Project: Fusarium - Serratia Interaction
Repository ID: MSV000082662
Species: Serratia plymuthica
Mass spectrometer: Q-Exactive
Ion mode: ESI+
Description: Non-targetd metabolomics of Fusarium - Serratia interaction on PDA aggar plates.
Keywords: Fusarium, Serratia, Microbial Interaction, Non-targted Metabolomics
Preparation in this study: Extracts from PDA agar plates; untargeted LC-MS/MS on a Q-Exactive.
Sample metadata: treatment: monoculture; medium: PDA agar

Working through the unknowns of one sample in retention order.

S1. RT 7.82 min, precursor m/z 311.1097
> 30 %: 279.0835 [C12H16NaO6+ loss of CH4O], 311.1095 [C13H20NaO7+ precursor]
10–30 %: 183.0626 [C7H12NaO4+ loss of C6H8O3]
≤ 10 %: 151.0365 [C6H8NaO3+ loss of C7H12O4]
Which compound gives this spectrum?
C13H20NaO7+; most likely C13H20O7 as [M+Na]+. No structure assigned. A better scan would help confirm this.

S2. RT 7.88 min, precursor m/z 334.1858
> 30 %: 111.0441 [C6H7O2+], 129.0546 [C6H9O3+], 257.1025 [C12H17O6+ loss of C3H11NO]
10–30 %: 95.0493 [C6H7O+], 99.0440 [C5H7O2+], 117.0546 [C5H9O3+], 143.0702 [C7H11O3+ loss of C8H17NO4], 172.0756 [C11H10NO+ loss of C4H18O6], 334.1864 [C15H28NO7+ precursor]
≤ 10 %: 81.0337 [C5H5O+], 97.0648 [C6H9O+], 113.0599 [C6H9O2+], 227.0927, 271.1163 [C13H19O6+ loss of C2H9NO]
What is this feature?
C15H28NO7+; most likely C15H24O7 as [M+NH4]+. No structure assigned.

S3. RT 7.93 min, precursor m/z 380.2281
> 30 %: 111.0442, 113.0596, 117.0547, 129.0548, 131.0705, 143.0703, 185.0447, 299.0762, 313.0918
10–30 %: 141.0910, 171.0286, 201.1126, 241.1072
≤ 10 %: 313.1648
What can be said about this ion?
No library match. Formula: undetermined. By mass alone: 131.0705 C6H11O3+, 129.0548 C6H9O3+, 117.0547 C5H9O3+, 111.0442 C6H7O2+.

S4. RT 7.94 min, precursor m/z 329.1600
> 30 %: 111.0441 [C6H7O2+], 129.0545 [C6H9O3+], 197.0787, 297.1303
10–30 %: 83.0493 [C5H7O+], 101.0597 [C5H9O2+], 239.0913 [C12H15O5+ loss of C4H10O2]
≤ 10 %: 113.0595 [C6H9O2+], 127.0392 [C6H7O3+], 127.0757 [C7H11O2+], 141.0547, 184.0968, 257.1014 [C12H17O6+ loss of C4H8O], 297.0969
What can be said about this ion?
Best ion formula, uncertain: C16H25O7+.

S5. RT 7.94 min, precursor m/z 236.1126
> 30 %: 159.0653 [C7H11O4+ loss of C2H7NO2]
10–30 %: 180.0771
≤ 10 %: 105.0699 [C8H9+ loss of CH9NO6], 117.0546, 176.0701, 192.0664, 201.1122, 218.0446, 218.1169
What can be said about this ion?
Likely triacetin, CC(=O)OCC(COC(C)=O)OC(C)=O or a close isomer (C9H14O6, [M+NH4]+).
Chance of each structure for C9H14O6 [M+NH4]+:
- triacetin, CC(=O)OCC(COC(C)=O)OC(C)=O: 0.39
- 1,1-diacetyloxypropan-2-yl acetate, CC(=O)OC(C)C(OC(C)=O)OC(C)=O: 0.04
- something else: 0.57

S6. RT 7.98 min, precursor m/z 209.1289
> 30 %: 149.1074 [C9H13N2+ loss of C2H4O2], 177.1023 [C10H13N2O+ loss of CH4O], 209.1286 [C11H17N2O2+ precursor]
10–30 %: 84.9599
≤ 10 %: 85.9631, 102.9703, 123.0918, 125.9865, 143.9969, 145.0007
What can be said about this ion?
Best ion formula, uncertain: C11H17N2O2+.

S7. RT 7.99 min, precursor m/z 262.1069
> 30 %: 162.0550 [C9H8NO2+ loss of C5H8O2], 190.0499 [C10H8NO3+ loss of C4H8O]
≤ 10 %: 90.9765
What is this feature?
Best ion formula, uncertain: C14H16NO4+. Possibly formed in the source.

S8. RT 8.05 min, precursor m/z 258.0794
> 30 %: 198.0583 [C9H12NO2S+ loss of C2H4O2], 258.0795 [C11H16NO4S+ precursor]
10–30 %: 112.0215 [C5H6NS+ loss of C6H10O4], 138.0372 [C7H8NS+ loss of C4H8O4], 172.0427 [C7H10NO2S+ loss of C4H6O2], 198.1125 [C10H16NO3+ loss of COS]
≤ 10 %: 111.0440 [C6H7O2+ loss of C5H9NO2S], 112.0474, 126.0549, 129.0543 [C6H9O3+ loss of C5H7NOS], 130.0580, 142.0499, 170.0449 [C7H8NO4+ loss of C4H8S], 226.1066 [C11H16NO4+ loss of S]
Identity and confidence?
Best ion formula, uncertain: C11H16NO4S+.

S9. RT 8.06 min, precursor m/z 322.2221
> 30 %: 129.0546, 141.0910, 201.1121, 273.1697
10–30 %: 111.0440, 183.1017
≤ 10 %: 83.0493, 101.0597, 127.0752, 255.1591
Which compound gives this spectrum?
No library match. Candidate ion formulas, none certain: C15H32NO6+ (score 0.40, explains 69%).

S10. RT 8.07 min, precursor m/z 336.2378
> 30 %: 129.0546 [C6H9O3+], 141.0910 [C8H13O2+ loss of C8H21NO4], 201.1121, 273.1695 [C14H25O5+ loss of C2H9NO]
10–30 %: 111.0441 [C6H7O2+], 183.1017 [C10H15O3+ loss of C6H19NO3]
≤ 10 %: 83.0492, 101.0598 [C5H9O2+], 127.0752, 255.1591 [C14H23O4+ loss of C2H11NO2]
Identity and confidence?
Best ion formula, uncertain: C16H34NO6+.

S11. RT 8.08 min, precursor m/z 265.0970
> 30 %: 265.0966 [C16H13N2O2+ precursor]
10–30 %: 206.0840 [C14H10N2+•], 247.0870 [C16H11N2O+ loss of H2O]
≤ 10 %: 75.8743, 177.0221, 195.0326, 201.0891, 207.0913 [C14H11N2+ loss of C2H2O2], 219.0914 [C15H11N2+ loss of CH2O2], 230.0809, 235.0867 [C15H11N2O+ loss of CH2O], 237.0431
What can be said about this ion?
[M+H]+ of C16H12N2O2, probably Perlolyrine, OCc1ccc(-c2nccc3c2[nH]c2ccccc23)o1.
Chance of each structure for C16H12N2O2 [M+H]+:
- Perlolyrine, OCc1ccc(-c2nccc3c2[nH]c2ccccc23)o1: 0.70
- something else: 0.30

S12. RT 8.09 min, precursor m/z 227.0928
> 30 %: 83.0493 [C5H7O+ loss of C6H8O4], 99.0441 [C5H7O2+ loss of C6H8O3], 129.0546 [C6H9O3+ loss of C5H6O2], 227.0938 [C11H15O5+ precursor]
10–30 %: 111.0441 [C6H7O2+ loss of C5H8O3], 123.0804 [C8H11O+ loss of C3H4O4], 127.0389 [C6H7O3+ loss of C5H8O2], 185.0709, 213.0659
≤ 10 %: 90.9768, 109.0649 [C7H9O+ loss of C4H6O4], 155.0339 [C7H7O4+ loss of C4H8O], 169.0857 [C9H13O3+ loss of C2H2O2], 199.0971 [C10H15O4+ loss of CO]
Which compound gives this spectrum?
Best ion formula, uncertain: C11H15O5+. This spectrum alone may not be enough to confirm it.

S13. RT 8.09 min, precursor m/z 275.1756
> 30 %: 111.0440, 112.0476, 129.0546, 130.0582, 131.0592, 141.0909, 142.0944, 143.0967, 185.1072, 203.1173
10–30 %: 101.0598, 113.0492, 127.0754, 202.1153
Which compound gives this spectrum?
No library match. Formula: undetermined. By mass alone: 127.0754 C7H11O2+, 101.0598 C5H9O2+.

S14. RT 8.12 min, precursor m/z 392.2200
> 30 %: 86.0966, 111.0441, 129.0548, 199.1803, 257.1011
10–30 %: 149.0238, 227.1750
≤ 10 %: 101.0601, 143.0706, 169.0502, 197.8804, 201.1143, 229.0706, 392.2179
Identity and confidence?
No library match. Formula: undetermined. By mass alone: 143.0706 C7H11O3+, 129.0548 C6H9O3+, 111.0441 C6H7O2+, 86.0966 C5H12N+.

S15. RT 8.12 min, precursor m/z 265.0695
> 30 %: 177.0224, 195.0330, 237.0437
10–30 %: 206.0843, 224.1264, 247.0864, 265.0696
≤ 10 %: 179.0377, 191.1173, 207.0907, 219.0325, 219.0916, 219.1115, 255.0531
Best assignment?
Ion formula C12H10N4NaO2+; adduct and structure open. Another ion of the same compound would help confirm this.

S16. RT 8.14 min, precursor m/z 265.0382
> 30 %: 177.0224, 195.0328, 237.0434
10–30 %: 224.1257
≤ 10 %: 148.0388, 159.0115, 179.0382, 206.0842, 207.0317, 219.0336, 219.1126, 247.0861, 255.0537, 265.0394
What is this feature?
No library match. Candidate ion formulas, none certain: C9H13O7S+ (score 0.28, explains 61%); C10H9N4O3S+ (score 0.09, explains 61%). Losses from the precursor: CO to 237.0434.

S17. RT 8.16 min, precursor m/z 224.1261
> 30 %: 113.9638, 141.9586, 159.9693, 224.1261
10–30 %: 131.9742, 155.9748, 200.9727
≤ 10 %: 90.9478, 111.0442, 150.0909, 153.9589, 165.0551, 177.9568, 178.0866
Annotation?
Reads as inorganic or metal-containing ion.

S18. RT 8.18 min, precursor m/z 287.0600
> 30 %: 269.0475 [C15H10ClN2O+ loss of H2O], 287.0577 [C15H12ClN2O2+ precursor]
10–30 %: 241.0527 [C14H10ClN2+ loss of CH2O2]
≤ 10 %: 86.0965, 101.0598, 111.0439, 124.9522, 127.0391, 128.1069, 129.0550, 141.0540, 141.0909, 246.1077, 269.1018
Identity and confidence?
Best ion formula, uncertain: C15H12ClN2O2+.

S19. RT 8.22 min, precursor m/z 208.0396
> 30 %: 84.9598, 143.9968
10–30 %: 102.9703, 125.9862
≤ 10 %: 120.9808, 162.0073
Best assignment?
Probably not a sample metabolite as such: calcium adduct ion, CaC7H10N3O2+.

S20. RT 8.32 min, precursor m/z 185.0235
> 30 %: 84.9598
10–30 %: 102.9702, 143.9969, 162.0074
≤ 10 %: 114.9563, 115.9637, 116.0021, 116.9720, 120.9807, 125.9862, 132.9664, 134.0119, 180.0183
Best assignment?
Probably not a sample metabolite as such: calcium adduct ion, CaC5H9N2O3+.

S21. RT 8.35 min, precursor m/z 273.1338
> 30 %: 113.0597 [C6H9O2+ loss of C7H12O4]
10–30 %: 85.0649 [C5H9O+ loss of C8H12O5], 111.0441 [C6H7O2+ loss of C7H14O4], 145.0859 [C7H13O3+ loss of C6H8O3]
≤ 10 %: 83.0493 [C5H7O+ loss of C8H14O5], 95.0491 [C6H7O+ loss of C7H14O5], 129.0546 [C6H9O3+ loss of C7H12O3], 141.0911 [C8H13O2+ loss of C5H8O4], 143.0704, 183.1015, 201.1126
What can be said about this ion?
Best ion formula, uncertain: C13H21O6+.

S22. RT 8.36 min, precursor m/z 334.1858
> 30 %: 99.0443 [C5H7O2+], 111.0440 [C6H7O2+], 117.0545 [C5H9O3+], 129.0545 [C6H9O3+]
10–30 %: 101.0594 [C5H9O2+], 113.0599 [C6H9O2+], 125.0597 [C7H9O2+], 143.0701 [C7H11O3+ loss of C8H17NO4], 227.0916, 245.1019 [C11H17O6+ loss of C4H11NO], 257.1017 [C12H17O6+ loss of C3H11NO]
≤ 10 %: 83.0494 [C5H7O+], 166.1801, 185.0805 [C9H13O4+ loss of C6H15NO3]
Annotation?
C15H28NO7+; most likely C15H24O7 as [M+NH4]+. No structure assigned.

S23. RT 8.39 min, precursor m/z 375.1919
> 30 %: 178.0863 [C10H12NO2+ loss of C10H15NO3], 257.1285 [C15H17N2O2+ loss of C5H10O3], 303.1336 [C16H19N2O4+ loss of C4H8O], 375.1921 [C20H27N2O5+ precursor]
10–30 %: 152.0344 [C7H6NO3+], 160.0757 [C10H10NO+], 197.0925 [C9H13N2O3+ loss of C11H14O2], 285.1227 [C16H17N2O3+ loss of C4H10O2]
≤ 10 %: 107.0494 [C7H7O+], 147.0440 [C9H7O2+], 150.0914, 169.0969, 196.0602 [C9H10NO4+ loss of C11H17NO], 275.1378
What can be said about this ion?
Best ion formula, uncertain: C20H27N2O5+.

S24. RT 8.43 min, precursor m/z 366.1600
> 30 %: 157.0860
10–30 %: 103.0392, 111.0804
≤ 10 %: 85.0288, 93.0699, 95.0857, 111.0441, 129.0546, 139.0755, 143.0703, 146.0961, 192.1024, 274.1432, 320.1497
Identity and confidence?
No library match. Formula: undetermined. By mass alone: 157.0860 C8H13O3+, 146.0961 C10H12N+, 103.0392 C4H7O3+, 95.0857 C7H11+, 93.0699 C7H9+.

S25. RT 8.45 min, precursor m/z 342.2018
> 30 %: 86.0966 [C5H12N+], 141.1022 [C7H13N2O+], 211.1078 [C10H15N2O3+ loss of C6H13NO2]
10–30 %: 132.1020 [C6H14NO2+], 169.0972 [C8H13N2O2+ loss of C8H15NO3]
≤ 10 %: 85.0397, 113.1071, 143.0703 [C7H11O3+ loss of C9H17N3O2], 324.1904, 342.2003 [C16H28N3O5+ precursor]
Best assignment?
Best ion formula, uncertain: C16H28N3O5+.

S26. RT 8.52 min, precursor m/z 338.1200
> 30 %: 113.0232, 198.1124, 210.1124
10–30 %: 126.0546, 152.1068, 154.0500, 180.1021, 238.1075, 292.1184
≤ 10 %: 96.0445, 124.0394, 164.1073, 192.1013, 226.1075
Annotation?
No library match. Candidate ion formulas, none certain: C14H21NNaO7+ (score 0.15, explains 84%). By mass alone: 164.1073 C10H14NO+, 154.0500 C7H8NO3+, 124.0394 C6H6NO2+, 113.0232 C5H5O3+.

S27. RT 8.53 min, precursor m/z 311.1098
> 30 %: 311.1106 [C13H20NaO7+ precursor]
10–30 %: 183.0626 [C7H12NaO4+ loss of C6H8O3]
≤ 10 %: 111.0444 [C6H7O2+], 129.1527, 138.0914, 141.0918 [C8H13O2+ loss of C5H7NaO5], 166.0317, 166.0872, 167.0690, 202.0866, 227.0818, 279.0840 [C12H16NaO6+ loss of CH4O], 293.0984 [C13H18NaO6+ loss of H2O], 307.0716
Which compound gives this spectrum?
Best ion formula, uncertain: C13H20NaO7+. A better scan would help confirm this.

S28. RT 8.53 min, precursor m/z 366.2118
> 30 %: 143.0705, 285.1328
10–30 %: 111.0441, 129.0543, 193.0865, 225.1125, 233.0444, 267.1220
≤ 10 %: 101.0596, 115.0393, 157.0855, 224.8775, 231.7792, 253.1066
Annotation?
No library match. Candidate ion formulas, none certain: C16H32NO8+ (score 0.66, explains 69%). Top candidate: [M+NH4]+ of C16H28O8. Assuming C16H32NO8+: main product ions: 285.1328 C14H21O6+, 267.1220 C14H19O5+, 253.1066 C13H17O5+, 193.0865 C11H13O3+, 157.0855 C8H13O3+, 143.0705 C7H11O3+, 129.0543 C6H9O3+, 115.0393 C5H7O3+, 111.0441 C6H7O2+, 101.0596 C5H9O2+.

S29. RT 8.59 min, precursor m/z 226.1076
> 30 %: 84.9598, 143.9968, 152.1071 [C9H14NO+ loss of C2H2O3], 162.0075, 162.0913 [C10H12NO+ loss of CH2O2 + H2O], 180.1019 [C10H14NO2+ loss of CH2O2], 198.1125 [C10H16NO3+ loss of CO]
10–30 %: 84.0446 [C4H6NO+ loss of C7H10O3], 111.0442 [C6H7O2+ loss of C5H9NO2], 112.0391 [C5H6NO2+ loss of C6H10O2], 124.0394 [C6H6NO2+ loss of C5H10O2], 161.9702
≤ 10 %: 114.9563, 121.1012 [C9H13+ loss of C2H3NO4]
What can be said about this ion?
C11H16NO4+; most likely C11H15NO4 as [M+H]+. No structure assigned. Class: Carboxylic acids and derivatives.
Chance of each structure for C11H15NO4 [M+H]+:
- CC(C)CC(C(=O)O)N(C=O)c1ccco1 (in silico): 0.15
- something else: 0.85
